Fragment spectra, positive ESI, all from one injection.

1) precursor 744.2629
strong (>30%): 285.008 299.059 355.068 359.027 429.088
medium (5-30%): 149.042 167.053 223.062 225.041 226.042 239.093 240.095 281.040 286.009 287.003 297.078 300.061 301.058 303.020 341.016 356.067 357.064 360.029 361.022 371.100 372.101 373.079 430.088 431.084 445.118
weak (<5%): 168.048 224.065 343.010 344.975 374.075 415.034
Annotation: Reads as siloxane background ion. tR 9.5 min.

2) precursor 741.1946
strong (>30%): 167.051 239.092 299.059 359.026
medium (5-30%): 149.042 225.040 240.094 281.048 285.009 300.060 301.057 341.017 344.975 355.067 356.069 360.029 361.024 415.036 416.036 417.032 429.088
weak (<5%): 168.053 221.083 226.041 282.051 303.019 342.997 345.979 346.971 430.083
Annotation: Reads as siloxane background ion. tR 9.5 min.

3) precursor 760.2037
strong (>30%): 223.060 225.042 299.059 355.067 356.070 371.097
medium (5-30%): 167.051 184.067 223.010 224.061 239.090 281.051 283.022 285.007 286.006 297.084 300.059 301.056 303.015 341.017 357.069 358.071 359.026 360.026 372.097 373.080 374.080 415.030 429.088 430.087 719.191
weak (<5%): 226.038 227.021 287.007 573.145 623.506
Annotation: Reads as siloxane background ion. tR 9.5 min.

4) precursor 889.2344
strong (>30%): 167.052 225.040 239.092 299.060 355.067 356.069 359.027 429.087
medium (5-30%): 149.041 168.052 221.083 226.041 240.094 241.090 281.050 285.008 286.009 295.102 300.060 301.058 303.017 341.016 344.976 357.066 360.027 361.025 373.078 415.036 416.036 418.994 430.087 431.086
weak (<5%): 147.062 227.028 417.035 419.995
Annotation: Reads as siloxane background ion. tR 9.6 min.

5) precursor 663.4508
strong (>30%): 439.201 [C26H32O4P+] 495.262 [C30H40O4P+] 496.267 551.323 [C34H48O4P+]
medium (5-30%): 383.139 [C22H24O4P+] 440.205 497.269 552.327 607.392 [C38H56O4P+] 608.385 663.444
weak (<5%): 441.210 553.326
Annotation: Likely Tris(2,4-di-tert-butylphenyl)phosphate, CC(C)(C)c1ccc(OP(=O)(Oc2ccc(C(C)(C)C)cc2C(C)(C)C)Oc2ccc(C(C)(C)C)cc2C(C)(C)C)c(C(C)(C)C)c1 (C42H63O4P, [M+H]+). tR 9.8 min.
Candidates for C42H63O4P [M+H]+, with the chance of each: Tris(2,4-di-tert-butylphenyl)phosphate, CC(C)(C)c1ccc(OP(=O)(Oc2ccc(C(C)(C)C)cc2C(C)(C)C)Oc2ccc(C(C)(C)C)cc2C(C)(C)C)c(C(C)(C)C)c1 (0.84) | something else (0.16)

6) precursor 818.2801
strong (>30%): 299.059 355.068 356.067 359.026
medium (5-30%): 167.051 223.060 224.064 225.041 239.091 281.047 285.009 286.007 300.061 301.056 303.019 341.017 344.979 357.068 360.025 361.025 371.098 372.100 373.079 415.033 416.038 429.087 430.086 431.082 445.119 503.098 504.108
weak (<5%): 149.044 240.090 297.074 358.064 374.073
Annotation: Reads as siloxane background ion. tR 9.9 min.

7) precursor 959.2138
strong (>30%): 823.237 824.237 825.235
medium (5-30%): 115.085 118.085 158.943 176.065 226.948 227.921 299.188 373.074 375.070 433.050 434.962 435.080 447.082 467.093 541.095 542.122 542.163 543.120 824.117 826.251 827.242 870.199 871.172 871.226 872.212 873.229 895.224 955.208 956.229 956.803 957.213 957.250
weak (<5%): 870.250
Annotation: By mass alone: 118.085 C5H12NO2+, 115.085 C5H11N2O+. Formula: undetermined. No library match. tR 9.9 min.

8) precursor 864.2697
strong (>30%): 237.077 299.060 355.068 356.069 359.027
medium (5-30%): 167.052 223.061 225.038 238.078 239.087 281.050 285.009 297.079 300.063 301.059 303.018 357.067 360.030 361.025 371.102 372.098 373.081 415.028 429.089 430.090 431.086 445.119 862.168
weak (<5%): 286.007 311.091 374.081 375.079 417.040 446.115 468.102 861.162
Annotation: Reads as siloxane background ion. tR 10.0 min.

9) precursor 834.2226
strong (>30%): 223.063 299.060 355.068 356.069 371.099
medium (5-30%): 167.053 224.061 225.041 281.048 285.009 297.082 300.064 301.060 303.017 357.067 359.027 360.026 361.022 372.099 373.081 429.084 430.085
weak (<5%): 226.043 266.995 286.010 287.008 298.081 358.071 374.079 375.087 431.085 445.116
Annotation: Reads as siloxane background ion. tR 10.0 min.

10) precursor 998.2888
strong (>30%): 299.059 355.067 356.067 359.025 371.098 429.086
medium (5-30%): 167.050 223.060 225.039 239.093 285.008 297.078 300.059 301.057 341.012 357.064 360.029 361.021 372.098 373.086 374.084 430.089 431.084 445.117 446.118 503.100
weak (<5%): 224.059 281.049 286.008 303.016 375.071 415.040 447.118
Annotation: Reads as siloxane background ion. tR 10.1 min.

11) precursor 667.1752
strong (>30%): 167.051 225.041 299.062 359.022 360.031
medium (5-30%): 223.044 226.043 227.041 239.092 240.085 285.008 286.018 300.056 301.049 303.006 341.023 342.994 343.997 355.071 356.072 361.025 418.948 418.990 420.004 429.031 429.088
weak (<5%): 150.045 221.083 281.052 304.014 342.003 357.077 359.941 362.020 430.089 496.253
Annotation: Reads as siloxane background ion. tR 10.2 min.

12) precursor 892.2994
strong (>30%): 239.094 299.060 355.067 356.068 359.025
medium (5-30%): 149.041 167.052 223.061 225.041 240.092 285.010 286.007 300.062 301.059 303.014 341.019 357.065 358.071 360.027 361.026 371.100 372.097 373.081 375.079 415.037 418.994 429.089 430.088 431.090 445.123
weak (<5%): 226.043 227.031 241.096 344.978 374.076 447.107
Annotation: Reads as siloxane background ion. tR 10.5 min.

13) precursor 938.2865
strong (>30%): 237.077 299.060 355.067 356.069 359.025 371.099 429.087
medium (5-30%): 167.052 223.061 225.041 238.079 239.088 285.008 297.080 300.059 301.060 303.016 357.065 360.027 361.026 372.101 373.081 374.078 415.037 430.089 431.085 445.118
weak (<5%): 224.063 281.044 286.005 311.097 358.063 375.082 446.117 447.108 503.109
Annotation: Reads as siloxane background ion. tR 10.5 min.

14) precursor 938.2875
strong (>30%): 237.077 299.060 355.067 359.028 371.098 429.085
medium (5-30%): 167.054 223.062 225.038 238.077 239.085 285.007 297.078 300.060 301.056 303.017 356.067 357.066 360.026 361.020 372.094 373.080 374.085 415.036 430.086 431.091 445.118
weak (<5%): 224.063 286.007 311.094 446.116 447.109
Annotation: Reads as siloxane background ion. tR 10.5 min.

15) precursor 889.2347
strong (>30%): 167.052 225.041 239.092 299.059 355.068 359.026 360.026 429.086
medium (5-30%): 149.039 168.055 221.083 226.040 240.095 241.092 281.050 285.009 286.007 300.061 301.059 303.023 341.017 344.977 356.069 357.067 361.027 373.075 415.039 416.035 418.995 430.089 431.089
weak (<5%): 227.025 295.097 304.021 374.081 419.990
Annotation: Reads as siloxane background ion. tR 10.5 min.

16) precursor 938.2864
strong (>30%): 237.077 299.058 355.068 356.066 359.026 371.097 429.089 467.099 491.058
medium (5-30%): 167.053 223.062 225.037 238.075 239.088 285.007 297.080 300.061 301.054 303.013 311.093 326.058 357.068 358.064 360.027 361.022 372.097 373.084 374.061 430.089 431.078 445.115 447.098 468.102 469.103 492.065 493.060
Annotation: Reads as siloxane background ion. tR 10.6 min.

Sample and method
Source given for the study: animalia
Acquired on: maXis
Preparation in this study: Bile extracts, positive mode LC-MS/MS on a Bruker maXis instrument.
Run details: material: bile; method: positive mode LC-MS/MS, maXis
Title: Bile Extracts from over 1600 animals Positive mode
Keywords: Bile Acids, Animals, Bile Salts
